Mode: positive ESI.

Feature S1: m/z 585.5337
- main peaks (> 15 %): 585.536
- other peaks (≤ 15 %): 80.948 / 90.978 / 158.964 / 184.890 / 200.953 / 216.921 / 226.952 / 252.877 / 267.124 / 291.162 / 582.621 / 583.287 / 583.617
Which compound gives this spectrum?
Reads as inorganic or metal-containing ion. Observed at 627 s.

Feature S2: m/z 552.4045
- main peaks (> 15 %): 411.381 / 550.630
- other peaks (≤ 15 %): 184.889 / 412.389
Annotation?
Ion formula probably C28H59NO7P+. Some main peaks are unassigned, so the spectrum may be mixed. Observed at 527 s.

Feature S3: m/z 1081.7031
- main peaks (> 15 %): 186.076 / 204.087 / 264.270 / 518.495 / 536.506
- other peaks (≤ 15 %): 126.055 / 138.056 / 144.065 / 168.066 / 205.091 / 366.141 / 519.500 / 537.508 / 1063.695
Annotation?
Likely formula C54H100N2O19 ([M+H]+, ion C54H101N2O19+). Class: Sphingolipids. This scan alone may not settle the call. Observed at 536 s.
Candidates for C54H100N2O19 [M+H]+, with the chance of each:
CCCCCCCCCCCCCC=CC(O)C(COC1OC(CO)C(OC2OC(CO)C(OC3OC(CO)C(O)C(O)C3NC(C)=O)C(O)C2O)C(O)C1O)NC(=O)C(O)CCCCCCCCCCCCCC (in silico), p=0.07
GA2 t18:0/16:1, CCCCCCC=CCCCCCCCC(=O)NC(COC1OC(CO)C(OC2OC(CO)C(OC3OC(CO)C(O)C(O)C3NC(C)=O)C(O)C2O)C(O)C1O)C(O)C(O)CCCCCCCCCCCCCC, p=0.04
none of these, p=0.89
Assigned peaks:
126.055 C6H8NO2+
138.056 C7H8NO2+
168.066 C8H10NO3+
186.076 C8H12NO4+
204.087 C8H14NO5+
264.270 C18H34N+
366.141 C14H24NO10+
518.495 C34H64NO2+
1063.695 C54H99N2O18+ (H2O lost)

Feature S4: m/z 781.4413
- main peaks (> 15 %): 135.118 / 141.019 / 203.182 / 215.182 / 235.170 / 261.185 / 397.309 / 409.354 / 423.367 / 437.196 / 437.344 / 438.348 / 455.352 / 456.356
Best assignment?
Small ions: 141.019 C6H5O4+. Observed at 345 s.

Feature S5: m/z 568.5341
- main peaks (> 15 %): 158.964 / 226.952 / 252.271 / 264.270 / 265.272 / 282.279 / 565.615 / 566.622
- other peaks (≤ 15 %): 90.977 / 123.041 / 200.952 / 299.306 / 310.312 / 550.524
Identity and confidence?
Likely formula C35H69NO4 ([M+H]+, ion C35H70NO4+). Observed at 610 s.
Candidates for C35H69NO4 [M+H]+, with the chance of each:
CCCCCCCCCCCCCC=CC(O)C(CO)NC(=O)CCCCCCCCCCCCCCCOC, p=0.29
none of these, p=0.71
Assigned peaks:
252.271 C17H34N+
264.270 C18H34N+
282.279 C18H36NO+
310.312 C20H40NO+
550.524 C35H68NO3+ (H2O lost)

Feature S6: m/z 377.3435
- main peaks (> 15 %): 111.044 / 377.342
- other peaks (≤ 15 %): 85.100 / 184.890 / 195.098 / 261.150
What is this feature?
Likely formula C25H44O2 ([M+H]+, ion C25H45O2+). Observed at 562 s.

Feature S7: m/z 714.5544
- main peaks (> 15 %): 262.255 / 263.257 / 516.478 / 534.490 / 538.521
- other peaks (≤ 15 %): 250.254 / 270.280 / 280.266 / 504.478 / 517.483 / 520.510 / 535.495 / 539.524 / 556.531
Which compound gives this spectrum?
Tentatively the lipid HexCer 34:2;O3 (C40H75NO9, [M+H]+). Observed at 554 s.
Assigned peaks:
250.254 C17H32N+
262.255 C18H32N+
270.280 C17H36NO+
280.266 C18H34NO+
504.478 C33H62NO2+
516.478 C34H62NO2+
520.510 C34H66NO2+
534.490 C34H64NO3+
538.521 C34H68NO3+
556.531 C34H70NO4+

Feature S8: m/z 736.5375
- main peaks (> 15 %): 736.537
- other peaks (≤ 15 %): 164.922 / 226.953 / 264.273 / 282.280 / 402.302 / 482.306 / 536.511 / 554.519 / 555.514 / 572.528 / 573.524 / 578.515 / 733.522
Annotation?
Tentatively the lipid HexCer 34:2;O3 (C40H75NO9, [M+Na]+). This ion alone may not settle the call. Observed at 555 s.
Assigned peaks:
282.280 C18H36NO+
402.302 C25H40NO3+
554.519 C34H68NO4+
572.528 C34H70NO5+
736.537 C40H75NNaO9+ (precursor)

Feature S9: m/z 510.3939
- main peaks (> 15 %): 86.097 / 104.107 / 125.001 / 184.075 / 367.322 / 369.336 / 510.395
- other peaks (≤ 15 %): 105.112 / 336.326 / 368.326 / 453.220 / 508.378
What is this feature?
Probably LPC O-18:0, C26H56NO6P, as [M+H]+. Observed at 452 s.
Assigned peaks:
86.097 C5H12N+
104.107 C5H14NO+
125.001 C2H6O4P+
184.075 C5H15NO4P+
367.322 C23H43O3+
369.336 C23H45O3+
510.395 C26H57NO6P+ (precursor)

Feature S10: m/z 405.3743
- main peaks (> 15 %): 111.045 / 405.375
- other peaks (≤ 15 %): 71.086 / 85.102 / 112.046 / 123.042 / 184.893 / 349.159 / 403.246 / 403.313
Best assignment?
[M+H]+ of C27H48O2; a weak lead is 5-henicosylbenzene-1,3-diol, CCCCCCCCCCCCCCCCCCCCCc1cc(O)cc(O)c1 or something close to it. Observed at 590 s.
Candidates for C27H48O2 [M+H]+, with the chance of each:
5-henicosylbenzene-1,3-diol, CCCCCCCCCCCCCCCCCCCCCc1cc(O)cc(O)c1, p=0.50
4-henicosoxyphenol, CCCCCCCCCCCCCCCCCCCCCOc1ccc(O)cc1, p=0.09
2-henicosylbenzene-1,3-diol, CCCCCCCCCCCCCCCCCCCCCc1c(O)cccc1O, p=0.09
3-henicosoxyphenol, CCCCCCCCCCCCCCCCCCCCCOc1cccc(O)c1, p=0.04
none of these, p=0.28
Assigned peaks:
71.086 C5H11+
85.102 C6H13+
111.045 C6H7O2+
405.375 C27H49O2+ (precursor)

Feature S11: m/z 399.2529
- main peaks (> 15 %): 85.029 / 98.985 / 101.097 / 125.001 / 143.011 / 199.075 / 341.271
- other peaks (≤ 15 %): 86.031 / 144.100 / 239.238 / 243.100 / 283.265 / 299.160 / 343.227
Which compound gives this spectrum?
Likely Tri(butoxyethyl)phosphate, CCCCOCCOP(=O)(OCCOCCCC)OCCOCCCC or a close isomer (C18H39O7P, [M+H]+). Observed at 400 s.
Candidates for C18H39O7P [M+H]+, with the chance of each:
Tri(butoxyethyl)phosphate, CCCCOCCOP(=O)(OCCOCCCC)OCCOCCCC, p=0.45
tris[1-(2-methylpropoxy)ethyl] phosphate, CC(C)COC(C)OP(=O)(OC(C)OCC(C)C)OC(C)OCC(C)C, p=0.06
none of these, p=0.49
Assigned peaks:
85.029 C4H5O2+
98.985 H4O4P+
101.097 C6H13O+
125.001 C2H6O4P+
143.011 C2H8O5P+
239.238 C16H31O+
243.100 C8H20O6P+
343.227 C15H36O6P+ (C3H4O lost)

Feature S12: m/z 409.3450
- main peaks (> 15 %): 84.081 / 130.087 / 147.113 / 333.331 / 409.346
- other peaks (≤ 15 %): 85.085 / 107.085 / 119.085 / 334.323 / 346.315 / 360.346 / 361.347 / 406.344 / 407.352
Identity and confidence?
Likely formula C24H44N2O3 ([M+H]+, ion C24H45N2O3+). This scan alone may not settle the call. Observed at 367 s.
Assigned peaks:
84.081 C5H10N+
119.085 C9H11+
130.087 C6H12NO2+
147.113 C6H15N2O2+
409.346 C24H45N2O3+ (precursor)

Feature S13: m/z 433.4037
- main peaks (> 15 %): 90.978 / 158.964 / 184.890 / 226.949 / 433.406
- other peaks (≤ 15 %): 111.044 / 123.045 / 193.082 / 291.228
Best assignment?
Small ions: 123.045 C7H7O2+, 111.044 C6H7O2+. Observed at 618 s.

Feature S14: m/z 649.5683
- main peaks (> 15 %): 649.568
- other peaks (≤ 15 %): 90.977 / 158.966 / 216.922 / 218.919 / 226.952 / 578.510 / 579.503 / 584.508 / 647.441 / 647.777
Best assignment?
Reads as inorganic or metal-containing ion. Observed at 615 s.

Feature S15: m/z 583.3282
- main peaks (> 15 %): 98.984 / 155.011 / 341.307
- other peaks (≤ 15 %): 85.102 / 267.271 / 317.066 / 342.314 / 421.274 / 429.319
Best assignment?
Probably LPI 18:0, C27H53O12P, as [M+H-H2O]+. Observed at 413 s.
Assigned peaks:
85.102 C6H13+
98.984 H4O4P+
155.011 C3H8O5P+
341.307 C21H41O3+
421.274 C21H42O6P+

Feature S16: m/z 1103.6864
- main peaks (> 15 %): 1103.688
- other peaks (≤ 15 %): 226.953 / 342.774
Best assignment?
Likely formula C54H100N2O19 ([M+Na]+, ion C54H100N2NaO19+). This ion alone may not settle the call. Observed at 537 s.

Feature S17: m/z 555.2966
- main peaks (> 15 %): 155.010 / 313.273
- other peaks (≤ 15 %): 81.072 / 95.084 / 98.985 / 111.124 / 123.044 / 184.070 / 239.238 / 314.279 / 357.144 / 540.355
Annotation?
Tentatively the lipid LPI 16:0 (C25H49O12P, [M+H-H2O]+). This ion alone may not settle the call. Observed at 375 s.
Assigned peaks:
98.985 H4O4P+
123.044 C7H7O2+
155.010 C3H8O5P+
239.238 C16H31O+

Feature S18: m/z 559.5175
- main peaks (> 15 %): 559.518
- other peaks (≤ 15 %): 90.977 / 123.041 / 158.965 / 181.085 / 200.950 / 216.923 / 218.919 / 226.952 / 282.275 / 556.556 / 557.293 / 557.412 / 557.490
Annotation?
Reads as inorganic or metal-containing ion. Observed at 677 s.

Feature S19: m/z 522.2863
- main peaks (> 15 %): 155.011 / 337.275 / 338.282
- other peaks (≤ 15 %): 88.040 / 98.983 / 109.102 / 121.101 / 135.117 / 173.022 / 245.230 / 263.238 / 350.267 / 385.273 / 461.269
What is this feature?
Tentatively the lipid LPS 18:2 (C24H44NO9P, [M+H]+). Observed at 369 s.
Assigned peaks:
88.040 C3H6NO2+
109.102 C8H13+
121.101 C9H13+
135.117 C10H15+
155.011 C3H8O5P+
173.022 C3H10O6P+
263.238 C18H31O+
337.275 C21H37O3+
338.282 C17H41NO3P+
385.273 C18H42O6P+
461.269 C23H42O7P+ (CH3NO2 lost)

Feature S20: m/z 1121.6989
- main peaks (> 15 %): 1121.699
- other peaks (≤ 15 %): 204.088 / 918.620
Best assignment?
Ion formula probably C54H102N2NaO20+. This ion alone may not settle the call. Observed at 517 s.
Assigned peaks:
204.088 C8H14NO5+
1121.699 C54H102N2NaO20+ (precursor)

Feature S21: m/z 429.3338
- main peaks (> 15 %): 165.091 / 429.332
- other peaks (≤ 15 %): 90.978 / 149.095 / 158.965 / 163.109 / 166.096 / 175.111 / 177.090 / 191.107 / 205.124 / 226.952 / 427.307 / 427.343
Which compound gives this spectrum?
Unknown. Observed at 587 s.

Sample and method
Organism or sample type: Mus musculus
Acquired on: maXis
Extract: 50% methanol
Time: day 15
Sex: male
Material: feces
Method: C18 reverse phase, positive ESI, Bruker maXis Impact
Treatment: Salmonella infection
Health: unhealthy (Salmonella infected)
Project: SEED - Mouse Fecal Samples
